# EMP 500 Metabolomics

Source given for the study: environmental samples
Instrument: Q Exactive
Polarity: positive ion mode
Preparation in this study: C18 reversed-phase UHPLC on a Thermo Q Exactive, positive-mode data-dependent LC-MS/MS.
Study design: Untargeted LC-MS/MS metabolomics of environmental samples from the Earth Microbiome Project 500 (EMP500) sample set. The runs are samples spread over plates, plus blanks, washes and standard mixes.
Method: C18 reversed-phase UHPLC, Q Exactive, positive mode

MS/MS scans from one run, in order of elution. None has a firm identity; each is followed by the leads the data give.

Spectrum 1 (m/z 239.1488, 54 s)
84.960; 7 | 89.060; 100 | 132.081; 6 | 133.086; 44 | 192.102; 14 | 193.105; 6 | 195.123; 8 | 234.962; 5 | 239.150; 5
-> Likely pentaethylene glycol, OCCOCCOCCOCCOCCO (C10H22O6, [M+H]+). Class: Organooxygen compounds.
Candidates for C10H22O6 [M+H]+, with the chance of each: 85% pentaethylene glycol, OCCOCCOCCOCCOCCO | 15% other
Peak formulas, by exact mass: 239.150 = precursor | 195.123 = C8H19O5+ (C2H4O lost) | 133.086 = C6H13O3+ (piece *CCOCCOCCO) | 89.060 = C4H9O2+ (piece *CCOCCO)

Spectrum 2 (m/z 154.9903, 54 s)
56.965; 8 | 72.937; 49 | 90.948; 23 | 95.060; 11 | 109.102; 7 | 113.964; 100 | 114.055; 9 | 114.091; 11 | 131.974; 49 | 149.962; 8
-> Likely inorganic or metal-containing ion.

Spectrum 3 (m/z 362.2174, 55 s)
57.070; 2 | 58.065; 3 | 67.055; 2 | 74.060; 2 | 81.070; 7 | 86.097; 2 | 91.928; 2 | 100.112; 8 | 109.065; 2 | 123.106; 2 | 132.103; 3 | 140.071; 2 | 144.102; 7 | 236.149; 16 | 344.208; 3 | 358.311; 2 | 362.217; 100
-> Tentatively the lipid CAR 10:1;O3 (C17H31NO7, [M+H]+). The call may need more than this one scan.
Peak formulas, by exact mass: 362.217 = precursor | 344.208 = C17H30NO6+ (H2O lost) | 236.149 = C10H22NO5+ (C7H10O2 lost) | 144.102 = C7H14NO2+ | 140.071 = C7H10NO2+ | 132.103 = C6H14NO2+ | 109.065 = C7H9O+ | 100.112 = C6H14N+ | 86.097 = C5H12N+ | 81.070 = C6H9+ | 74.060 = C3H8NO+ | 67.055 = C5H7+ | 58.065 = C3H8N+ | 57.070 = C4H9+

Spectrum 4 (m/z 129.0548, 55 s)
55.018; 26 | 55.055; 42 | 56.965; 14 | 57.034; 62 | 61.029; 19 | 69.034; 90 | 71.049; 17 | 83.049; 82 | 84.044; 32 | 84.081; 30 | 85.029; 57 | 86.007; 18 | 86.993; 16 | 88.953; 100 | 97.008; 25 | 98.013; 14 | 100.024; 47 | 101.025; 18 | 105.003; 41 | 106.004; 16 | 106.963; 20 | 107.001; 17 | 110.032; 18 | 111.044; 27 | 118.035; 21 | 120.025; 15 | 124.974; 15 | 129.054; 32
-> Mass differences fit H2O to 111.044, CH2O2 to 83.049, C2H4O2 to 69.034, C2H2O3 to 55.055. Small ions: 85.029 C4H5O2+, 84.044 C4H6NO+, 71.049 C4H7O+, 69.034 C4H5O+, 61.029 C2H5O2+, 57.034 C3H5O+, 55.055 C4H7+, 55.018 C3H3O+.

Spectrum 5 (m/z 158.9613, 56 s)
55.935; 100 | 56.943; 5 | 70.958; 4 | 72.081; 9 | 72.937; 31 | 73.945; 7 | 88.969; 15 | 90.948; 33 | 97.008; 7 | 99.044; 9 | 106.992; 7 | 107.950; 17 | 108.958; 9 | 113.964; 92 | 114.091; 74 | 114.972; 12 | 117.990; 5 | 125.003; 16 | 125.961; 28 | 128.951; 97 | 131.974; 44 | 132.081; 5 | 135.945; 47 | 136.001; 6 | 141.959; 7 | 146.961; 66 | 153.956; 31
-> Likely inorganic or metal-containing ion.

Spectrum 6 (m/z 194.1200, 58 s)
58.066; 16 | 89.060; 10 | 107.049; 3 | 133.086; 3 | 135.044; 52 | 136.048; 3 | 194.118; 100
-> C11H16NO2+; most likely C11H15NO2 as [M+H]+. No structure assigned.
Candidates for C11H15NO2 [M+H]+, with the chance of each: 20% Butyl 4-aminobenzoate, CCCCOC(=O)c1ccc(N)cc1 | 4% pentyl pyridine-4-carboxylate, CCCCCOC(=O)c1ccncc1 | 76% other
Peak formulas, by exact mass: 194.118 = precursor | 135.044 = C8H7O2+ (C3H9N lost) | 107.049 = C7H7O+ (C4H9NO lost) | 58.066 = C3H8N+ (C8H8O2 lost)

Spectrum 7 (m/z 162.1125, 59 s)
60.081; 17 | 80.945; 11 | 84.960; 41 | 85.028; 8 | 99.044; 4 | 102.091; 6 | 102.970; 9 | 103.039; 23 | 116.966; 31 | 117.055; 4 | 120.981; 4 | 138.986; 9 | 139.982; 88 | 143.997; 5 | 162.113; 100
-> Ion formula C7H16NO3+; adduct and structure open. Much of the strong signal is not assigned to this ion.

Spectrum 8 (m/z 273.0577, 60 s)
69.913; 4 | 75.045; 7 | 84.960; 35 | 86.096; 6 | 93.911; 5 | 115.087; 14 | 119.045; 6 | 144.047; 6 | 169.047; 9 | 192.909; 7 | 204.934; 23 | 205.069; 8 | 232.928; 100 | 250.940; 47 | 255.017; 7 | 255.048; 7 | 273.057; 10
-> Ion formula C9H14NaO8+; adduct and structure open. This scan alone may not settle the call. Much of the strong signal is not assigned to this ion.
